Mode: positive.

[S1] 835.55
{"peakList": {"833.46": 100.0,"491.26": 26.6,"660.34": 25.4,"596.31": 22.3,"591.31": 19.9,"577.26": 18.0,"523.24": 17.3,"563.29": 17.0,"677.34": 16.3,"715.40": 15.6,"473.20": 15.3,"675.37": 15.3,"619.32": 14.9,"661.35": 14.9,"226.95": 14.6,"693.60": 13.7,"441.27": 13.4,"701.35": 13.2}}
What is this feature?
Ion formula probably C44H76N5O10+. What was isolated is the M+1 isotope of that ion. (p = 0.69). Retention time: 7.0 min.

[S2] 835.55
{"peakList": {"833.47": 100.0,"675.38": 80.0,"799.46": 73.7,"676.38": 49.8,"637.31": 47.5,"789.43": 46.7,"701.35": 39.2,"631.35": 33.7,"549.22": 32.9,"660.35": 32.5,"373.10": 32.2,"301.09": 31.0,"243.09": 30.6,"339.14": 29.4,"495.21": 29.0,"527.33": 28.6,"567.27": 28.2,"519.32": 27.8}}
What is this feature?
Ion formula probably C44H76N5O10+. What was isolated is the M+1 isotope of that ion. (p = 0.55). Retention time: 7.0 min.

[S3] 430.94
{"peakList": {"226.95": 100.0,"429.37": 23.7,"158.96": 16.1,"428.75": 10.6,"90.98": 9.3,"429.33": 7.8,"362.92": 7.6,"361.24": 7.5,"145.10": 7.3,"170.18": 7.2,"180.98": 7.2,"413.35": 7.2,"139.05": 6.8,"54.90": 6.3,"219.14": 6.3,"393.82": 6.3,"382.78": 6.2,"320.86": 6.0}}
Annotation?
Likely inorganic or metal-containing ion. A better scan would help confirm this. (p = 0.78). Retention time: 10.4 min.

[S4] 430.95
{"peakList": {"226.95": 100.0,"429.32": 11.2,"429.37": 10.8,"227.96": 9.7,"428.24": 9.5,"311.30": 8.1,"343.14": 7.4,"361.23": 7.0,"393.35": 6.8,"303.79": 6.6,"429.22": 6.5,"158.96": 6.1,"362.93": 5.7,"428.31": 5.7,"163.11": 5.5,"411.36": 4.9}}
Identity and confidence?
Likely inorganic or metal-containing ion. (p = 0.80). Retention time: 10.5 min.

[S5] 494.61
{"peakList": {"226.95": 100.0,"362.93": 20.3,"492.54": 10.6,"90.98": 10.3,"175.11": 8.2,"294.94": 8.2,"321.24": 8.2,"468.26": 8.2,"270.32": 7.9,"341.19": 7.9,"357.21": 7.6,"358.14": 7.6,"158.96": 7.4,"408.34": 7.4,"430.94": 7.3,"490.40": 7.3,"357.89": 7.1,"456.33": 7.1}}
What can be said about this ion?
Likely inorganic or metal-containing ion. A better scan would help confirm this. (p = 0.78). Retention time: 11.6 min.

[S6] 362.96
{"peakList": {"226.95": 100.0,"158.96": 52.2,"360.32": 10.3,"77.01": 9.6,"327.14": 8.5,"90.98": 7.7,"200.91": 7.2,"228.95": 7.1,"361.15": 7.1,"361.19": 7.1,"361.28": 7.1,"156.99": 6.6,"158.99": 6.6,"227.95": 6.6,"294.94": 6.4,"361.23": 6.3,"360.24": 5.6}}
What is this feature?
Likely inorganic or metal-containing ion. (p = 0.80). Retention time: 11.8 min.

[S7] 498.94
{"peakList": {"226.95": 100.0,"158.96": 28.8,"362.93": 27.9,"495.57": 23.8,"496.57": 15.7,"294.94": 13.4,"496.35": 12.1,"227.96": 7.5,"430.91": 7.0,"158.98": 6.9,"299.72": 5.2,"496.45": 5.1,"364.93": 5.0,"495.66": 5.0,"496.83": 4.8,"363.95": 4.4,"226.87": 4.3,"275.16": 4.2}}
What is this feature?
Likely inorganic or metal-containing ion. A better scan would help confirm this. (p = 0.78). Retention time: 11.9 min.

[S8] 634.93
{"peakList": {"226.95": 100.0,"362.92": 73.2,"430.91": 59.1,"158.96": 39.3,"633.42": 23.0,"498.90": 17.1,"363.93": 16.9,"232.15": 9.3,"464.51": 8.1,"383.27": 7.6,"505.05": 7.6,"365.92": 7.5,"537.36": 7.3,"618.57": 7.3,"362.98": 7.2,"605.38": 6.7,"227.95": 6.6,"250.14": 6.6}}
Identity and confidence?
Likely inorganic or metal-containing ion. (p = 0.80). Retention time: 12.0 min.

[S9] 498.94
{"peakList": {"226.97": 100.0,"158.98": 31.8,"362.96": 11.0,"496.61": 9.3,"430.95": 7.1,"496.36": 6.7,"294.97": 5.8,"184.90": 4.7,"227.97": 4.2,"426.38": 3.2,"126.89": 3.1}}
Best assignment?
Likely inorganic or metal-containing ion. A better scan would help confirm this. (p = 0.78). Retention time: 12.5 min.

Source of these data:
Species: Cyanobacteria
Acquired on: maXis
Preparation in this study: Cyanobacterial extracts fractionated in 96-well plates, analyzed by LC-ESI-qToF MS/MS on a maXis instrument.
Method: LC-ESI-qToF MS/MS, maXis
Study: Cyanobacteria
